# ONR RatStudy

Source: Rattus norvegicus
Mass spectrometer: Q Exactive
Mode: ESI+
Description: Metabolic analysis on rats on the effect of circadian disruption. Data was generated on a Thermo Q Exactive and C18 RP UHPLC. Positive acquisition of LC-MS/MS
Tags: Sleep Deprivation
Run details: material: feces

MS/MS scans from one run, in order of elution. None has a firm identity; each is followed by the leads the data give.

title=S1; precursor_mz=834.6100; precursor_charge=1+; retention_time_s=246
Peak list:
180.1015: 10 <C10H14NO2+>
355.2646: 100 <C24H35O2+>
356.2672: 32
371.2581: 8 <C24H35O3+>
373.2736: 67 <C24H37O3+>
374.2810: 9
426.3207: 10 <C24H44NO5+>
427.2447: 25 <C33H31+>
429.2614: 65 <C26H37O5+>
485.2874: 22
Call: Best ion formula, uncertain: C48H84NO10+.

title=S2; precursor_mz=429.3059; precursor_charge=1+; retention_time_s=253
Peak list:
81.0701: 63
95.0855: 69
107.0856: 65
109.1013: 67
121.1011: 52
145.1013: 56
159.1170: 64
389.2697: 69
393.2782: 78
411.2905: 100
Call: Low-mass fragments fit 159.1170 C12H15+, 145.1013 C11H13+, 121.1011 C9H13+, 109.1013 C8H13+, 107.0856 C8H11+, 95.0855 C7H11+, 81.0701 C6H9+.

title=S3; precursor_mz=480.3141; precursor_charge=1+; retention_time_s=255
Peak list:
75.0267: 75 <C3H7S+>
81.0701: 53 <C6H9+>
95.0856: 65 <C7H11+>
107.0856: 45 <C8H11+>
109.1012: 57 <C8H13+>
149.0964: 60 <C10H13O+>
307.2412: 48
335.1893: 100
462.3026: 67 <C27H44NO3S+>
480.3156: 83 <C27H46NO4S+ precursor>
Call: Best ion formula, uncertain: C27H46NO4S+.
Structure candidates for C27H45NO4S [M+H]+, most likely first: CSCCNC(=O)CCC(C)C1CCC2C3C(=O)C(O)C4CC(O)CCC4(C)C3CCC12C (in silico): 0.10; other: 0.90

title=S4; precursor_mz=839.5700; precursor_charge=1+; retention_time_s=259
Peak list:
81.0702: 10 <C6H9+>
180.1018: 15
206.0810: 9
355.2647: 23 <C24H35O2+>
357.2784: 13
431.2777: 100
447.2430: 10
460.0758: 7
465.2502: 31 <C25H37O8+>
626.9585: 8
Call: Best ion formula, uncertain: C48H80NaO10+. This scan alone may not settle the call.

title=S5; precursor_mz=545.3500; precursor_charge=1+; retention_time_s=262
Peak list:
67.0546: 30 <C5H7+>
81.0702: 43 <C6H9+>
93.0701: 29 <C7H9+>
95.0857: 80 <C7H11+>
109.1011: 36 <C8H13+>
180.1018: 68
211.0950: 38
236.1651: 72
509.3222: 41
527.3309: 100
Call: Best ion formula, uncertain: C32H49O7+. This scan alone may not settle the call.

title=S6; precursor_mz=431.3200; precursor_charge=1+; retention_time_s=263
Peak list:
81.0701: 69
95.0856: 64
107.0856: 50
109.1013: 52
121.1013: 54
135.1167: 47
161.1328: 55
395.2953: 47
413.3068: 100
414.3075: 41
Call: Low-mass fragments fit 161.1328 C12H17+, 135.1167 C10H15+, 121.1013 C9H13+, 109.1013 C8H13+, 107.0856 C8H11+, 95.0856 C7H11+, 81.0701 C6H9+. Formula candidates: C24H47O4S+ (86% of fragment height).

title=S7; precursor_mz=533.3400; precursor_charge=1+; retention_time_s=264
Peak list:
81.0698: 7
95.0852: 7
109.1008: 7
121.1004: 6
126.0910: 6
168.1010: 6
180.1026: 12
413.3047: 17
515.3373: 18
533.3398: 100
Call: Low-mass fragments fit 121.1004 C9H13+, 109.1008 C8H13+, 95.0852 C7H11+, 81.0698 C6H9+.

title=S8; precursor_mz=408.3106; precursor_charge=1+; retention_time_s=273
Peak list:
161.1327: 15 <C12H17+>
215.1797: 17 <C16H23+>
309.2571: 30 <C23H33+>
327.2681: 43 <C23H35O+>
337.2524: 27 <C24H33O+>
355.2636: 83 <C24H35O2+>
356.2668: 24
373.2741: 100 <C24H37O3+>
374.2773: 31
391.2846: 34 <C24H39O4+>
Call: Tentatively 12-Ketolithocholic acid, CC(CCC(=O)O)C1CCC2C3CCC4CC(O)CCC4(C)C3CC(=O)C12C (C24H38O4, [M+NH4]+). Likely class: Steroids and steroid derivatives.
Structure candidates for C24H38O4 [M+NH4]+, most likely first: 12-Ketolithocholic acid, CC(CCC(=O)O)C1CCC2C3CCC4CC(O)CCC4(C)C3CC(=O)C12C: 0.57; 7beta-Hydroxy-12-oxo-5beta-cholan-24-oic Acid, CC(CCC(=O)O)C1CCC2C3C(O)CC4CCCCC4(C)C3CC(=O)C12C: 0.07; 3a,7k-chenodeoxy-cholic-acid, CC(CCC(=O)O)C1CCC2C3C(=O)CC4CC(O)CCC4(C)C3CCC12C: 0.06; other: 0.30

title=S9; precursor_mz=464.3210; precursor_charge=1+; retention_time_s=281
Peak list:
75.0266: 100 <C3H7S+>
81.0702: 21 <C6H9+>
92.0529: 31 <C3H10NS+>
95.0856: 25 <C7H11+>
109.1011: 20 <C8H13+>
121.1013: 21 <C9H13+>
149.0961: 39 <C10H13O+>
215.1799: 27 <C16H23+>
327.2681: 31 <C23H35O+>
464.3195: 69 <C27H46NO3S+ precursor>
Call: Best ion formula, uncertain: C27H46NO3S+.
Structure candidates for C27H45NO3S [M+H]+, most likely first: CSCCNC(=O)CCC(C)C1CCC2C3CCC4CC(O)CCC4(C)C3CC(=O)C12C (in silico): 0.12; other: 0.88

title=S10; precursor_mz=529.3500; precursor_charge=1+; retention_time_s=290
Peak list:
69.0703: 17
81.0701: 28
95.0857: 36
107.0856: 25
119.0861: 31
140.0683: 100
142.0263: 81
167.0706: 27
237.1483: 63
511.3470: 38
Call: Low-mass fragments fit 119.0861 C9H11+, 107.0856 C8H11+, 95.0857 C7H11+, 81.0701 C6H9+, 69.0703 C5H9+.

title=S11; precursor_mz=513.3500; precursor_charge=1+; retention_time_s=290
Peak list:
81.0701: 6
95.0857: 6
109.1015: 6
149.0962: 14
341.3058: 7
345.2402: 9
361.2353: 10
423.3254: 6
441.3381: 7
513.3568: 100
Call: Low-mass fragments fit 109.1015 C8H13+, 95.0857 C7H11+, 81.0701 C6H9+.

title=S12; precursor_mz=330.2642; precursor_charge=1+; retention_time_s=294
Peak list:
67.0546: 61 <C5H7+>
81.0701: 75 <C6H9+>
93.0700: 53 <C7H9+>
95.0855: 62 <C7H11+>
107.0856: 58 <C8H11+>
109.1013: 65 <C8H13+>
135.1169: 57 <C10H15+>
149.0963: 82 <C10H13O+>
277.2158: 54 <C18H29O2+>
311.2035: 100
Call: C18H36NO4+; most likely C18H32O4 as [M+NH4]+. No structure assigned.

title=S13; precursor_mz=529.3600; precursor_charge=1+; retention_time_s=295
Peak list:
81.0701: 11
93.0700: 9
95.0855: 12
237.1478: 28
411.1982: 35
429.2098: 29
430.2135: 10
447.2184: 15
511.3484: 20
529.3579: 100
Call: Precursor loses H2O to 511.3484. Low-mass fragments fit 95.0855 C7H11+, 93.0700 C7H9+, 81.0701 C6H9+.

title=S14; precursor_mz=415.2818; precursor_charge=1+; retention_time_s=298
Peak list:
107.0856: 7 <C8H11+>
119.0857: 7 <C9H11+>
135.1169: 9 <C10H15+>
147.1169: 8 <C11H15+>
337.2530: 7 <C24H33O+>
355.2636: 19 <C24H35O2+>
356.2667: 7
357.2792: 40 <C24H37O2+>
397.3116: 7
415.2816: 100 <C24H40NaO4+ precursor>
Call: [M+Na]+ of C24H40O4; probably ChenoDeoxyCholic acid, CC(CCC(=O)O)C1CCC2C3C(O)CC4CC(O)CCC4(C)C3CCC12C or a near isomer. Likely class: Steroids and steroid derivatives.
Structure candidates for C24H40O4 [M+Na]+, most likely first: Deoxycholic acid, CC(CCC(=O)O)C1CCC2C3CCC4CC(O)CCC4(C)C3CC(O)C12C: 0.30; CC(CCC(=O)O)C1CCC2C3CCC4CC(O)CCC4(C)C3C(O)CC12C: 0.07; ChenoDeoxyCholic acid, CC(CCC(=O)O)C1CCC2C3C(O)CC4CC(O)CCC4(C)C3CCC12C: 0.07; other: 0.56

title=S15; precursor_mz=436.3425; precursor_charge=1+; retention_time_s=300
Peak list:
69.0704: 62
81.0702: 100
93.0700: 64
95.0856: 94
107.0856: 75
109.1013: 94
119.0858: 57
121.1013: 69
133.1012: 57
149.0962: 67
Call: Formula candidates: C26H46NO4+ (100% of fragment height). If right, neutral C26H45NO4, [M+H]+. Assuming C26H46NO4+: fragment formulas: 149.0962 C10H13O+, 133.1012 C10H13+, 121.1013 C9H13+, 119.0858 C9H11+, 109.1013 C8H13+, 107.0856 C8H11+, 95.0856 C7H11+, 93.0700 C7H9+, 81.0702 C6H9+, 69.0704 C5H9+.

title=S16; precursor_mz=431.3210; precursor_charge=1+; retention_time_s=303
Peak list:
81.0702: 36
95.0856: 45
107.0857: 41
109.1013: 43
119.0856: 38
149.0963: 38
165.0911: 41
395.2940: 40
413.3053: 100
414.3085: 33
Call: Low-mass fragments fit 119.0856 C9H11+, 109.1013 C8H13+, 107.0857 C8H11+, 95.0856 C7H11+, 81.0702 C6H9+.

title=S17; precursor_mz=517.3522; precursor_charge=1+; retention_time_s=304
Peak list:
81.0703: 7 <C6H9+>
93.0700: 5 <C7H9+>
95.0857: 10 <C7H11+>
107.0856: 7 <C8H11+>
109.1015: 8 <C8H13+>
121.1011: 5 <C9H13+>
133.1010: 6 <C10H13+>
187.1111: 7 <C13H15O+>
499.3429: 6 <C29H48NaO5+>
517.3491: 100 <C29H50NaO6+ precursor>
Call: Best ion formula, uncertain: C29H50NaO6+. This scan alone may not settle the call.

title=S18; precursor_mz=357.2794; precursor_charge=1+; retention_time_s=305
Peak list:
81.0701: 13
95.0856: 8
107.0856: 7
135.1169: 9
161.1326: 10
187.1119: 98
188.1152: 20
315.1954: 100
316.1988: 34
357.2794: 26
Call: Best ion formula, uncertain: C24H37O2+. Some main peaks are unassigned, so the spectrum may be mixed.

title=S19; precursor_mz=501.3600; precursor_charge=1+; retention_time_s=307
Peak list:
81.0703: 8 <C6H9+>
95.0856: 6 <C7H11+>
107.0856: 5 <C8H11+>
109.1012: 8 <C8H13+>
121.1012: 5 <C9H13+>
147.1168: 5 <C11H15+>
149.0964: 10 <C10H13O+>
187.1117: 8 <C13H15O+>
483.3508: 8
501.3561: 100 <C31H49O5+ precursor>
Call: Best ion formula, uncertain: C31H49O5+. This scan alone may not settle the call.

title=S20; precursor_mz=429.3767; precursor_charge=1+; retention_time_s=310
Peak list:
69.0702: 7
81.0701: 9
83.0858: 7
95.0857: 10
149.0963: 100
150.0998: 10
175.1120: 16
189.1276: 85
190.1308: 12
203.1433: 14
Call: Low-mass fragments fit 95.0857 C7H11+, 83.0858 C6H11+, 81.0701 C6H9+, 69.0702 C5H9+.

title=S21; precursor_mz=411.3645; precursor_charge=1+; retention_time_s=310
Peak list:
69.0703: 8 <C5H9+>
81.0701: 7 <C6H9+>
95.0857: 9 <C7H11+>
149.0963: 68 <C10H13O+>
150.0996: 7
175.1120: 29 <C12H15O+>
189.1276: 100 <C13H17O+>
190.1309: 13
203.1433: 15 <C14H19O+>
411.3661: 15 <C29H47O+ precursor>
Call: Tentatively CC(C)=CCCC(C)CCCC(C)=CCCC1(C)CCc2cc(C)c(C)c(C)c2O1 or a related isomer (C29H46O, [M+H]+). Likely class: Prenol lipids.
Structure candidates, most likely first: CC(C)=CCCC(C)CCCC(C)=CCCC1(C)CCc2cc(C)c(C)c(C)c2O1 as [M+H]+: 0.09; CC(C)=CCCC(C)CCCC(C)CCCC1(C)CCc2c(C)c(O)c(C)c(C)c2O1 as [M+H-H2O]+: 0.06; CC(C)=CCCC(C)CCCC(C)=CCCC1(C)CCc2c(C)cc(C)c(C)c2O1 as [M+H]+ (in silico): 0.03; other: 0.82

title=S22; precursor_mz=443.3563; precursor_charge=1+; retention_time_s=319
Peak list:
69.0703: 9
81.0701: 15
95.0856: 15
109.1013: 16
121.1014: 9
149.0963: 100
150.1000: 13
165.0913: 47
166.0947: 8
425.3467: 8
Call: Low-mass fragments fit 121.1014 C9H13+, 109.1013 C8H13+, 95.0856 C7H11+, 81.0701 C6H9+, 69.0703 C5H9+. Formula candidates: C26H51O3S+ (91% of fragment height).

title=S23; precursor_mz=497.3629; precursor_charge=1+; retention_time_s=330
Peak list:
57.0704: 5 <C4H9+>
71.0860: 5 <C5H11+>
87.0442: 6 <C4H7O2+>
89.0599: 8
103.0391: 11 <C4H7O3+>
207.0992: 6 <C10H16NaO3+>
467.3500: 7 <C29H48NaO3+>
479.3504: 25 <C30H48NaO3+>
480.3528: 7
497.3621: 100 <C30H50NaO4+ precursor>
Call: C30H50NaO4+; most likely C30H50O4 as [M+Na]+. No structure assigned. Likely class: Prenol lipids.
Structure candidates for C30H50O4 [M+Na]+, most likely first: CC(C)=CCCC(C)=CC(O)CC(C)=CCCC1(C)C(CCCO)C(=C(C)C=O)CCC1(C)O: 0.19; Isoiridogermanal, CC(C)=CCCC(C)=CCC(O)C(C)=CCCC1(C)C(CCCO)C(=C(C)C=O)CCC1(C)O: 0.09; other: 0.72

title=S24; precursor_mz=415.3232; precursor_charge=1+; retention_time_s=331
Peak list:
69.0703: 23 <C5H9+>
81.0701: 38 <C6H9+>
83.0858: 23 <C6H11+>
95.0856: 38 <C7H11+>
109.1013: 32 <C8H13+>
119.0857: 24 <C9H11+>
165.0912: 100 <C10H13O2+>
205.1227: 24 <C13H17O2+>
397.3116: 32 <C27H41O2+>
415.3229: 52 <C27H43O3+ precursor>
Call: The ion is C27H43O3+. This scan alone may not settle the call.

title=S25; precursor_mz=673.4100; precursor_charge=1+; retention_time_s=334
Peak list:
71.0862: 26 <C5H11+>
73.0288: 100 <C3H5O2+>
89.0599: 54
187.1118: 35 <C13H15O+>
321.1818: 31 <C20H26NaO2+>
339.1933: 37 <C20H28NaO3+>
355.1890: 24
357.2047: 49
375.2127: 46 <C20H32NaO5+>
673.4026: 28 <C40H58NaO7+ precursor>
Call: Best ion formula, uncertain: C40H58NaO7+. Another ion of the same compound would help confirm this.

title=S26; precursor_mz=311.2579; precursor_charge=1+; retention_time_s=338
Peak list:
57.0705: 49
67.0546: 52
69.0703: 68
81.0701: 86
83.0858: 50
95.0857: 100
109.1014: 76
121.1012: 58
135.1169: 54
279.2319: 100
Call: Precursor loses CH4O to 279.2319. Low-mass fragments fit 135.1169 C10H15+, 121.1012 C9H13+, 109.1014 C8H13+, 95.0857 C7H11+, 83.0858 C6H11+, 81.0701 C6H9+, 69.0703 C5H9+, 67.0546 C5H7+, 57.0705 C4H9+.

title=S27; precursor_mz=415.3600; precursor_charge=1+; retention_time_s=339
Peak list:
95.0856: 43 <C7H11+>
109.1014: 39 <C8H13+>
111.0805: 33 <C7H11O+>
119.0857: 68 <C9H11+>
137.0963: 27 <C9H13O+>
147.1169: 29 <C11H15+>
171.1170: 31 <C13H15+>
379.3368: 38 <C28H43+>
397.3476: 100 <C28H45O+>
398.3513: 38
Call: C28H47O2+; most likely C28H46O2 as [M+H]+. No structure assigned. Likely class: Steroids and steroid derivatives.

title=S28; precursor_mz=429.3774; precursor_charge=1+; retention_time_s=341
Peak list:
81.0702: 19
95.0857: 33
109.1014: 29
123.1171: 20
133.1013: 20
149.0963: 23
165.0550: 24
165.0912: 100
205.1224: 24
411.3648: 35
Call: Low-mass fragments fit 133.1013 C10H13+, 123.1171 C9H15+, 109.1014 C8H13+, 95.0857 C7H11+, 81.0702 C6H9+. Formula candidates: C26H53O2S+ (83% of fragment height).

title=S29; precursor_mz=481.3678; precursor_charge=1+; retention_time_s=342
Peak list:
57.0340: 25 <C3H5O+>
57.0704: 14 <C4H9+>
59.0497: 18 <C3H7O+>
71.0860: 12 <C5H11+>
73.0288: 12 <C3H5O2+>
89.0599: 41
133.0862: 21
283.1752: 12
417.3722: 12
481.3666: 100 <C30H50NaO3+ precursor>
Call: Best ion formula, uncertain: C30H50NaO3+. This scan alone may not settle the call.

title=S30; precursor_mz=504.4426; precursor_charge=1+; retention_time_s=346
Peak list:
69.0703: 42 <C5H9+>
81.0701: 100 <C6H9+>
93.0700: 29 <C7H9+>
95.0857: 79 <C7H11+>
107.0856: 54 <C8H11+>
109.1014: 70 <C8H13+>
121.1013: 42 <C9H13+>
123.1168: 55 <C9H15+>
135.1168: 48 <C10H15+>
149.1324: 36 <C11H17+>
Call: C32H58NO3+; most likely C32H54O3 as [M+NH4]+. No structure assigned.

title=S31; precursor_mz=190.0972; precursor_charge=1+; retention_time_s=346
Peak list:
66.0342: 8 <C4H4N+>
84.0447: 18 <C4H6NO+>
87.0189: 8
104.0453: 11
107.0604: 41 <C6H7N2+>
125.0710: 36 <C6H9N2O+>
130.0247: 25
148.0870: 13 <C8H10N3+>
150.0554: 7
190.0970: 100 <C10H12N3O+ precursor>
Call: C10H12N3O+; most likely C10H11N3O as [M+H]+. No structure assigned. This scan alone may not settle the call.
Structure candidates for C10H11N3O [M+H]+, most likely first: Cc1cc(C)n2c(=O)cc(C)nc2n1 (in silico): 0.18; other: 0.82

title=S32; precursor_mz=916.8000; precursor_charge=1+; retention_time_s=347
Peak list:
67.0546: 72 <C5H7+>
69.0703: 49 <C5H9+>
81.0701: 100 <C6H9+>
83.0860: 56 <C6H11+>
93.0699: 35 <C7H9+>
95.0858: 84 <C7H11+>
109.1014: 55 <C8H13+>
121.1014: 43 <C9H13+>
123.1171: 35 <C9H15+>
601.5140: 65
Call: Best ion formula, uncertain: C57H106NO7+.

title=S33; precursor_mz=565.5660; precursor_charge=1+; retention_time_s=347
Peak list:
89.0599: 5
281.2952: 25 <C18H37N2+>
282.2783: 100 <C18H36NO+>
283.2821: 14
299.3056: 25 <C18H39N2O+>
309.3258: 30 <C20H41N2+>
310.3094: 99 <C20H40NO+>
311.3123: 16
327.3365: 19 <C20H43N2O+>
565.5704: 10 <C36H73N2O2+ precursor>
Call: [M+H]+ of C36H72N2O2; probably N-[2-(hexadecanoylamino)ethyl]octadecanamide, CCCCCCCCCCCCCCCCCC(=O)NCCNC(=O)CCCCCCCCCCCCCCC or a near isomer. Likely class: Fatty Acyls.
Structure candidates for C36H72N2O2 [M+H]+, most likely first: N-[2-(hexadecanoylamino)ethyl]octadecanamide, CCCCCCCCCCCCCCCCCC(=O)NCCNC(=O)CCCCCCCCCCCCCCC: 0.73; other: 0.27

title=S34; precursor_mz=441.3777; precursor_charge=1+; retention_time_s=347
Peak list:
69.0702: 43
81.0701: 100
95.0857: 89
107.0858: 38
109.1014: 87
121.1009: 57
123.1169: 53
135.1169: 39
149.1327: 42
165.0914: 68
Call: Low-mass fragments fit 149.1327 C11H17+, 135.1169 C10H15+, 123.1169 C9H15+, 121.1009 C9H13+, 109.1014 C8H13+, 107.0858 C8H11+, 95.0857 C7H11+, 81.0701 C6H9+, 69.0702 C5H9+.
